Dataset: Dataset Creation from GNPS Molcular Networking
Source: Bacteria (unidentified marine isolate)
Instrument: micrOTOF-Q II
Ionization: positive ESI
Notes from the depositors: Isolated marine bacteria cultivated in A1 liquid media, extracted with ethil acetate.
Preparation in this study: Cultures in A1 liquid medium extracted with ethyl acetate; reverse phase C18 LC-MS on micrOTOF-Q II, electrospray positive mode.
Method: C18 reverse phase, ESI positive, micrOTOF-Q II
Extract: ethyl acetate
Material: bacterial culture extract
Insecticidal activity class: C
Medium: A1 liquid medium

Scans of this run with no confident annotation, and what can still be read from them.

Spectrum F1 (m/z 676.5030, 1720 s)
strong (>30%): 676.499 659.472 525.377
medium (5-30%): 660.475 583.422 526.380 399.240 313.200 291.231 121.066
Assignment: Best ion formula, uncertain: C36H70NO10+. Confidence 0.73.
Peaks:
- 676.499: C36H70NO10+ (precursor)
- 659.472: C36H67O10+ (NH3 lost)
- 583.422: C33H59O8+ (C3H11NO2 lost)
- 313.200: C17H29O5+
- 291.231: C19H31O2+
- 121.066: C8H9O+

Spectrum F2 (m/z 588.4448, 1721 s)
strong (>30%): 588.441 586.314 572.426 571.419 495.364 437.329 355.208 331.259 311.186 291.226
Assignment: Best ion formula, uncertain: C32H62NO8+.

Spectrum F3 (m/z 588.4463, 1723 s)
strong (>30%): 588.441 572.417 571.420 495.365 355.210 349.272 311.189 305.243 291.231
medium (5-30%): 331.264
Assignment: Best ion formula, uncertain: C32H62NO8+. Confidence 0.79.
Peaks:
- 588.441: C32H62NO8+ (precursor)
- 572.417: C31H58NO8+ (CH4 lost)
- 571.420: C32H59O8+ (NH3 lost)
- 495.365: C29H51O6+ (C3H11NO2 lost)
- 305.243: C20H33O2+
- 291.231: C19H31O2+

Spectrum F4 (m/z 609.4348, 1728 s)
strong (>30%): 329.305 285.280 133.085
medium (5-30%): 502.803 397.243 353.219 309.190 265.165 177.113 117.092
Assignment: Reads as siloxane background ion. A better scan would help confirm this. Confidence 0.92.

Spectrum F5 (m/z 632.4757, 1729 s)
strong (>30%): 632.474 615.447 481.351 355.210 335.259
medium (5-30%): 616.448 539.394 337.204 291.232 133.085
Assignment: Best ion formula, uncertain: C34H66NO9+. Confidence 0.59.
Peaks:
- 632.474: C34H66NO9+ (precursor)
- 615.447: C34H63O9+ (NH3 lost)
- 539.394: C31H55O7+ (C3H11NO2 lost)
- 291.232: C19H31O2+

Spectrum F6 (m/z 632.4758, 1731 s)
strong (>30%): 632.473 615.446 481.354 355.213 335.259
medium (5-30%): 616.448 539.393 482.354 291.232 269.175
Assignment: Best ion formula, uncertain: C34H66NO9+. Confidence 0.59.
Peaks:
- 632.473: C34H66NO9+ (precursor)
- 615.446: C34H63O9+ (NH3 lost)
- 539.393: C31H55O7+ (C3H11NO2 lost)
- 335.259: C21H35O3+
- 291.232: C19H31O2+
- 269.175: C15H25O4+

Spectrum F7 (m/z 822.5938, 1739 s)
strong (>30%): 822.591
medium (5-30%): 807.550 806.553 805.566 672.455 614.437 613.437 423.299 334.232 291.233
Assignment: Losses from the precursor: NH3 to 805.566.

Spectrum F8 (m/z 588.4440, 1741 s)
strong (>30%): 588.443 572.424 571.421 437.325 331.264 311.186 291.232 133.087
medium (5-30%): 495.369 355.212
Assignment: Best ion formula, uncertain: C32H62NO8+. Confidence 0.79.
Peaks:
- 588.443: C32H62NO8+ (precursor)
- 571.421: C32H59O8+ (NH3 lost)
- 495.369: C29H51O6+ (C3H11NO2 lost)
- 311.186: C17H27O5+
- 291.232: C19H31O2+

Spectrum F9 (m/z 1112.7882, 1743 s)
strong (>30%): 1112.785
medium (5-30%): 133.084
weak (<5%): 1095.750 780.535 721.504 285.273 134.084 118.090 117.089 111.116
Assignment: Losses from the precursor: NH3 to 1095.750. Fragments with one fitting formula: 111.116 C8H15+.

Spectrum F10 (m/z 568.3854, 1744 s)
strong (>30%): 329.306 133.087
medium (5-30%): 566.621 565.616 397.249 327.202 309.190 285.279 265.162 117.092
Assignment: Fragments with one fitting formula: 117.092 C6H13O2+. Tentative formulas, best first: C31H54NO8+ (85% of fragment height).

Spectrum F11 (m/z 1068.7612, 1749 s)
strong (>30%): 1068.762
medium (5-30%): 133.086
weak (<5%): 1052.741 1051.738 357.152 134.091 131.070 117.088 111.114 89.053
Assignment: Losses from the precursor: NH3 to 1051.738. Fragments with one fitting formula: 111.114 C8H15+.

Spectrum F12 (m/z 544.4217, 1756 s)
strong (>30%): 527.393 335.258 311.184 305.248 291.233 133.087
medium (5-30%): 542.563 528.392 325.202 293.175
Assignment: Best ion formula, uncertain: C30H58NO7+.

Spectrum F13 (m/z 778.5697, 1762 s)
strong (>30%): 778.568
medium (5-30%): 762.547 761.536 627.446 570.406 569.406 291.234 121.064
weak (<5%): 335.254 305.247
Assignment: Losses from the precursor: NH3 to 761.536.

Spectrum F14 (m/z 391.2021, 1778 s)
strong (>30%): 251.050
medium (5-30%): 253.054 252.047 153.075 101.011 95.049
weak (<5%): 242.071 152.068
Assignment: Best ion formula, uncertain: C22H32O4P+. Much of the strong signal is not assigned to this ion.

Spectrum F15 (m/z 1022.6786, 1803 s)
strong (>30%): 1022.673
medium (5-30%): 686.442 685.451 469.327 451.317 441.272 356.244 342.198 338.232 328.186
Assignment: [M+H]+ of C52H91N7O13; probably Surfactin B, CC(C)CCCCCCCCC1CC(=O)NC(CCC(=O)O)C(=O)NC(CC(C)C)C(=O)NC(CC(C)C)C(=O)NC(C(C)C)C(=O)NC(CC(=O)O)C(=O)NC(CC(C)C)C(=O)NC(CC(C)C)C(=O)O1 or a near isomer. A better scan would help confirm this. Confidence 0.86.
Chance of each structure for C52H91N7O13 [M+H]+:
- CCC(C)C1NC(=O)C(CC(C)C)NC(=O)C(CC(=O)O)NC(=O)C(C(C)C)NC(=O)C(CC(C)C)NC(=O)C(CC(C)C)NC(=O)C(CCC(=O)O)NC(=O)CC(CCCCCCCCC(C)C)OC1=O, p=0.08
- Surfactin B, CC(C)CCCCCCCCC1CC(=O)NC(CCC(=O)O)C(=O)NC(CC(C)C)C(=O)NC(CC(C)C)C(=O)NC(C(C)C)C(=O)NC(CC(=O)O)C(=O)NC(CC(C)C)C(=O)NC(CC(C)C)C(=O)O1, p=0.07
- Surfactin, CCCCCCCCCCCC1CC(=O)NC(CCC(=O)O)C(=O)NC(CC(C)C)C(=O)NC(CC(C)C)C(=O)NC(C(C)C)C(=O)NC(CC(=O)O)C(=O)NC(CC(C)C)C(=O)NC(CC(C)C)C(=O)O1, p=0.03
- none of these, p=0.82
